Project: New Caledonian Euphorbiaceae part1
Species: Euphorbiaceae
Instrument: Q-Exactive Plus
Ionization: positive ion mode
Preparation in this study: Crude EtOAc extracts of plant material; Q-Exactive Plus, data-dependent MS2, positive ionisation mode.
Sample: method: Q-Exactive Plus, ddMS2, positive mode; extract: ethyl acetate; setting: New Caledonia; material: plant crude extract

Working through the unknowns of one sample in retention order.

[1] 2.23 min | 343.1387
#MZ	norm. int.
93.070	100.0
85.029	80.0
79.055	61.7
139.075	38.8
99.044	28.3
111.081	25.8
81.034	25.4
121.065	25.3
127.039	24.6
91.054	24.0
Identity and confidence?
Small ions: 127.039 C6H7O3+, 121.065 C8H9O+, 111.081 C7H11O+, 99.044 C5H7O2+, 93.070 C7H9+, 91.054 C7H7+, 85.029 C4H5O2+, 81.034 C5H5O+, 79.055 C6H7+. Often a marker: 91.054 (benzyl or tropylium); isomers are possible. No formula scored well. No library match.

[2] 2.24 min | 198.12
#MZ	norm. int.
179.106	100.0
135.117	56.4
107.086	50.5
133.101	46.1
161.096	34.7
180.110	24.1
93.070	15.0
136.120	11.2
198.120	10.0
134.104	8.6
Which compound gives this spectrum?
Likely Loliolide, CC1(C)CC(O)CC2(C)OC(=O)C=C12 (C11H16O3, [M+H]+). Likely class: Benzofurans. What was isolated is the M+1 isotope of that ion.

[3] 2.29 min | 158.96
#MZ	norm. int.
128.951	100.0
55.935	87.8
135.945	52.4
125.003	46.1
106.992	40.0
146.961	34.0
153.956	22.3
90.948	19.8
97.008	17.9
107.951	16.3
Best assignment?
Likely inorganic or metal-containing ion.
